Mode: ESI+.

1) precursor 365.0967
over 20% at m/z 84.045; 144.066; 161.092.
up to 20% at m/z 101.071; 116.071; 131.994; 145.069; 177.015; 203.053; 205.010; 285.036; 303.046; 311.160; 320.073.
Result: Small ions: 161.092 C6H13N2O3+, 144.066 C6H10NO3+, 101.071 C4H9N2O+, 84.045 C4H6NO+. Possible markers: 84.045 (glutamate or glutamine fragment). It comes off at 0.7 min.

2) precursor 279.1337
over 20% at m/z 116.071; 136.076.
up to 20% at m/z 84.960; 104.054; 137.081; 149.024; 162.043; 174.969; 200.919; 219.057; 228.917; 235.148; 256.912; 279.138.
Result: Likely tyrosyl-proline, NC(Cc1ccc(O)cc1)C(=O)N1CCCC1C(=O)O or a close isomer (C14H18N2O4, [M+H]+). (p = 0.75). It comes off at 0.8 min.
Peak assignments: 149.024 C8H5O3+ | 136.076 C8H10NO+ | 116.071 C5H10NO2+
Structure candidates for C14H18N2O4 [M+H]+, most likely first: tyrosyl-proline, NC(Cc1ccc(O)cc1)C(=O)N1CCCC1C(=O)O 0.75 | not listed 0.25

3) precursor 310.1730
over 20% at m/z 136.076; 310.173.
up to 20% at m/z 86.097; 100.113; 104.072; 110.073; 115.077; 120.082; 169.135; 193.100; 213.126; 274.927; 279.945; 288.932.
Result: The ion is C13H25N3NaO4+. This ion alone may not settle the call. It comes off at 0.8 min.

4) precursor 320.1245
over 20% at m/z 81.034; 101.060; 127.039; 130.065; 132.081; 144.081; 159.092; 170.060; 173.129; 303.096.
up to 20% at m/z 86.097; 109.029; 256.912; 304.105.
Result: [M+H]+ of C15H17N3O5; a weak lead is Tryptophyl-Aspartate, NC(Cc1c[nH]c2ccccc12)C(=O)NC(CC(=O)O)C(=O)O or something close to it. (p = 0.66). It comes off at 0.9 min.
Peak assignments: 304.105 C15H16N2O5+• | 303.096 C15H15N2O5+ (loss of NH3) | 170.060 C11H8NO+ | 159.092 C10H11N2+ | 144.081 C10H10N+ | 132.081 C9H10N+ | 130.065 C9H8N+ | 127.039 C6H7O3+ | 109.029 C6H5O2+ | 101.060 C5H9O2+ | 86.097 C5H12N+ | 81.034 C5H5O+
Structure candidates for C15H17N3O5 [M+H]+, most likely first: Tryptophyl-Aspartate, NC(Cc1c[nH]c2ccccc12)C(=O)NC(CC(=O)O)C(=O)O 0.66 | not listed 0.34

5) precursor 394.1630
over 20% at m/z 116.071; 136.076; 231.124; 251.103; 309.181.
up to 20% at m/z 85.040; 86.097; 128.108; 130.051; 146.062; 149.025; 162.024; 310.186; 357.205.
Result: Small ions: 136.076 C8H10NO+, 128.108 C7H14NO+, 116.071 C5H10NO2+, 86.097 C5H12N+, 85.040 C3H5N2O+. Possible markers: 136.076 (tyrosine immonium). It comes off at 1.2 min.

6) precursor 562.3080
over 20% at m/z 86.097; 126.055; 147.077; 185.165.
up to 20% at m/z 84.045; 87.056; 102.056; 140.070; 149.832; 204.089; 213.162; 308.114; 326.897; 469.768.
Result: Small ions: 87.056 C3H7N2O+, 86.097 C5H12N+, 84.045 C4H6NO+. Possible markers: 86.097 (leucine or isoleucine immonium). It comes off at 1.4 min.

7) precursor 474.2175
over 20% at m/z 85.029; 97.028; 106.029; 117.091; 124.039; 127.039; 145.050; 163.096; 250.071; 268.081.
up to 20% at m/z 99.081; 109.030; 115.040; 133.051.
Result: Best ion formula, uncertain: C18H36NO13+. (p = 0.68). It comes off at 1.5 min.
Peak assignments: 250.071 C12H12NO5+ | 163.096 C7H15O4+ | 145.050 C6H9O4+ | 127.039 C6H7O3+ | 117.091 C6H13O2+ | 99.081 C6H11O+ | 97.028 C5H5O2+ | 85.029 C4H5O2+

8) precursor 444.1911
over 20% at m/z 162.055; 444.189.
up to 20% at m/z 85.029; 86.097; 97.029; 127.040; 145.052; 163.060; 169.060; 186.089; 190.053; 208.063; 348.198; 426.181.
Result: Best ion formula, uncertain: C21H31KN3O5+. This ion alone may not settle the call. (p = 0.79). It comes off at 1.6 min.
Peak assignments: 444.189 C21H31KN3O5+ (precursor) | 426.181 C21H29KN3O4+ (loss of H2O) | 208.063 C13H8N2O+• | 186.089 C7H17KNO2+ | 169.060 C7H9N2O3+ | 162.055 C9H8NO2+ | 145.052 C9H7NO+• | 127.040 C6H7O3+ | 97.029 C5H5O2+ | 86.097 C5H12N+ | 85.029 C4H5O2+

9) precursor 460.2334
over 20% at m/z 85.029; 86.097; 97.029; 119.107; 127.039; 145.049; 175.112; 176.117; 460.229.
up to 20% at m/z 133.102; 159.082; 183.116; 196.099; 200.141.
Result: Small ions: 133.102 C10H13+, 119.107 C6H15O2+, 86.097 C5H12N+, 85.029 C4H5O2+. Possible markers: 86.097 (leucine or isoleucine immonium). It comes off at 1.8 min.

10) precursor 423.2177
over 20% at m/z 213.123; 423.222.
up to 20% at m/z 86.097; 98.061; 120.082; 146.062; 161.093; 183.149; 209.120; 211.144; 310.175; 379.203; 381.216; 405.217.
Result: Small ions: 98.061 C5H8NO+, 86.097 C5H12N+. Possible markers: 86.097 (leucine or isoleucine immonium). It comes off at 1.8 min.

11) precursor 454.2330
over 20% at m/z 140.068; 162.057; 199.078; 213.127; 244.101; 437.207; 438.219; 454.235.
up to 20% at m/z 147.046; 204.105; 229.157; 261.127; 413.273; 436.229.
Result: Best ion formula, uncertain: C25H32N3O5+. It comes off at 1.9 min.

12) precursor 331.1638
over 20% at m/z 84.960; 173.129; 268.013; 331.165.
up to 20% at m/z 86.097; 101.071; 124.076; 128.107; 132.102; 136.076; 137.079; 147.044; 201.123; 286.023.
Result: Best ion formula, uncertain: C16H24N2NaO4+. This ion alone may not settle the call. (p = 0.60). It comes off at 2.0 min.
Peak assignments: 331.165 C16H24N2NaO4+ (precursor) | 201.123 C9H17N2O3+ | 173.129 C8H17N2O2+ | 147.044 C9H7O2+ | 136.076 C8H10NO+ | 132.102 C6H14NO2+ | 128.107 C7H14NO+ | 124.076 C7H10NO+ | 101.071 C4H9N2O+ | 86.097 C5H12N+

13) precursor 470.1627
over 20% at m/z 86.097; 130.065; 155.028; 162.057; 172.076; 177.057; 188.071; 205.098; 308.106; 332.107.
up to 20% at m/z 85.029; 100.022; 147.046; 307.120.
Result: Small ions: 130.065 C9H8N+, 86.097 C5H12N+, 85.029 C4H5O2+. Possible markers: 130.065 (indole methylene), 86.097 (leucine or isoleucine immonium). It comes off at 2.0 min.

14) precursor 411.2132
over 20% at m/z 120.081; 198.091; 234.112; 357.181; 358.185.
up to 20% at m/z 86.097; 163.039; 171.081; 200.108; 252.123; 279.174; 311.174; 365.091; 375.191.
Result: C20H31N2O7+; most likely C20H30N2O7 as [M+H]+. No structure assigned. (p = 0.76). It comes off at 2.1 min.
Peak assignments: 375.191 C20H27N2O5+ (loss of 2 H2O) | 357.181 C20H25N2O4+ (loss of 3 H2O) | 311.174 C19H23N2O2+ | 252.123 C13H18NO4+ | 234.112 C13H16NO3+ | 200.108 C13H14NO+ | 198.091 C13H12NO+ | 171.081 C12H11O+ | 163.039 C9H7O3+ | 120.081 C8H10N+ | 86.097 C5H12N+

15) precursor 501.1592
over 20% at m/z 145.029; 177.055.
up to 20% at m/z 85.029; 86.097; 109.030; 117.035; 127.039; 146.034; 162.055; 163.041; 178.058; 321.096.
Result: Mass differences fit C12H20O10 to 177.055. Small ions: 86.097 C5H12N+. It comes off at 2.1 min.

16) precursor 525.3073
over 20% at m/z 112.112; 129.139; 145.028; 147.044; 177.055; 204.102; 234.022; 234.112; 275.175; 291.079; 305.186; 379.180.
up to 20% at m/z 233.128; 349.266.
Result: Small ions: 129.139 C7H17N2+, 112.112 C7H14N+. It comes off at 2.5 min.

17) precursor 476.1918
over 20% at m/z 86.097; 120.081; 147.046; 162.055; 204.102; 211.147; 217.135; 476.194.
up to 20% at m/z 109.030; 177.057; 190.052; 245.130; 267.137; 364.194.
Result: C24H30NO9+; most likely C24H29NO9 as [M+H]+. No structure assigned. A better scan would help confirm this. (p = 0.92). It comes off at 2.5 min.
Peak assignments: 476.194 C24H30NO9+ (precursor) | 267.137 C18H19O2+ | 211.147 C16H19+ | 204.102 C12H14NO2+ | 177.057 C13H7N+• | 162.055 C9H8NO2+ | 120.081 C8H10N+ | 86.097 C5H12N+
Structure candidates for C24H29NO9 [M+H]+, most likely first: COc1cc(C=CC(=O)NCCc2ccc(O)cc2)ccc1OC1OC(CO)C(O)C(O)C1O 0.43 | N-feruloyl tyramine-4-O-glucoside, COc1cc(C=CC(=O)NCCc2ccc(OC3OC(CO)C(O)C(O)C3O)cc2)ccc1O 0.27 | not listed 0.30

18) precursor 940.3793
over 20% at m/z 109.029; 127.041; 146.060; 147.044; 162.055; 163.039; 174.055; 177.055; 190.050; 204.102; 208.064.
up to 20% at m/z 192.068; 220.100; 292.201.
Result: Unassigned. It comes off at 2.7 min.

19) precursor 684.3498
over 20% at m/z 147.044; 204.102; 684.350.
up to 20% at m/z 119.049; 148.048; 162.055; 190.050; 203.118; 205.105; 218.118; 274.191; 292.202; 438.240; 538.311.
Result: Formula candidates: C36H50N3O10+, score 0.13. It comes off at 2.9 min.

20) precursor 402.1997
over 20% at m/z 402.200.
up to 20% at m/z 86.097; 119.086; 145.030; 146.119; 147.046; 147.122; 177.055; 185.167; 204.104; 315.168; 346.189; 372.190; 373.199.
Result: C19H29N3NaO5+; most likely C19H29N3O5 as [M+Na]+. No structure assigned. This ion alone may not settle the call. (p = 0.90). It comes off at 2.9 min.
Peak assignments: 402.200 C19H29N3NaO5+ (precursor) | 373.199 C18H28N3NaO4+• | 372.190 C18H27N3NaO4+ (loss of CH2O) | 346.189 C19H26N2O4+• | 315.168 C16H24N2NaO3+ (loss of C3H5NO2) | 177.055 C10H9O3+ | 119.086 C9H11+ | 86.097 C5H12N+

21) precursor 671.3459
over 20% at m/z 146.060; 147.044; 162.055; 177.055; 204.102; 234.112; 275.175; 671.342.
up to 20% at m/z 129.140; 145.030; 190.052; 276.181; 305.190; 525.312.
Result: Small ions: 129.140 C7H17N2+. It comes off at 3.1 min.

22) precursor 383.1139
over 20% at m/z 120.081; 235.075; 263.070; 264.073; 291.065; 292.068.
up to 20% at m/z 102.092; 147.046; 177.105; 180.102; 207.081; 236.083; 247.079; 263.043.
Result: Mass differences fit C6H8O6 to 207.081. Small ions: 120.081 C8H10N+. Possible markers: 120.081 (phenylalanine immonium). It comes off at 3.1 min.

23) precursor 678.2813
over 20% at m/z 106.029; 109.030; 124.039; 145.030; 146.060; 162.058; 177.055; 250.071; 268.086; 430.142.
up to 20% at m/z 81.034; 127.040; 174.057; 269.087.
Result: Small ions: 81.034 C5H5O+. It comes off at 3.5 min.

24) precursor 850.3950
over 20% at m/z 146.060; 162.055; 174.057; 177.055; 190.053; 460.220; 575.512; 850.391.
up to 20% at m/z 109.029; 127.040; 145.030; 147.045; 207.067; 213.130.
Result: Small ions: 109.029 C6H5O2+. It comes off at 3.5 min.

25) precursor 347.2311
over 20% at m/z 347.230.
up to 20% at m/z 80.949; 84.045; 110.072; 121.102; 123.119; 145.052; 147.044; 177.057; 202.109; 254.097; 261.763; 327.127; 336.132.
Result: Small ions: 121.102 C9H13+, 84.045 C4H6NO+. It comes off at 3.5 min.

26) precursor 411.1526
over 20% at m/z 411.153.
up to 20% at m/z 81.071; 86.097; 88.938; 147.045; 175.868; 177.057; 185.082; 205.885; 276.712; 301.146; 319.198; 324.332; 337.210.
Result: Small ions: 86.097 C5H12N+, 81.071 C6H9+. Possible markers: 86.097 (leucine or isoleucine immonium). It comes off at 3.6 min.

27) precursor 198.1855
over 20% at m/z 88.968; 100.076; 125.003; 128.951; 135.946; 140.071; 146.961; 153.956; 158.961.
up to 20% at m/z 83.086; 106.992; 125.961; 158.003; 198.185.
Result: Best ion formula, uncertain: C12H24NO+. The call may need more than this one scan. Some main peaks are unassigned, so the spectrum may be mixed. It comes off at 3.7 min.

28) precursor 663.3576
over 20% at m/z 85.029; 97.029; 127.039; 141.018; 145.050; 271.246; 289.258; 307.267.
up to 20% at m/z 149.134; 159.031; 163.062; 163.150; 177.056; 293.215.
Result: C32H55O14+; most likely C32H54O14 as [M+H]+. No structure assigned. (p = 0.72). It comes off at 3.8 min.
Peak assignments: 145.050 C6H9O4+ | 141.018 C6H5O4+ | 127.039 C6H7O3+ | 97.029 C5H5O2+ | 85.029 C4H5O2+

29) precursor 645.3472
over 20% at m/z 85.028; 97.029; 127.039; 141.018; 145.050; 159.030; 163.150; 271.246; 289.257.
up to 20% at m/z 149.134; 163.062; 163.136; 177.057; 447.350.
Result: Best ion formula, uncertain: C32H53O13+. (p = 0.53). It comes off at 3.8 min.
Peak assignments: 447.350 C28H47O4+ | 145.050 C6H9O4+ | 141.018 C6H5O4+ | 127.039 C6H7O3+ | 97.029 C5H5O2+ | 85.028 C4H5O2+

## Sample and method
Organism or sample type: Zea mays
Instrument: Q-Exactive
Preparation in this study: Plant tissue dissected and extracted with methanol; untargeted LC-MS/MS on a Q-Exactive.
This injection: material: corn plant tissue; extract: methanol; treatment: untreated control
Title: Corn-Bacillus Interaction V
Repository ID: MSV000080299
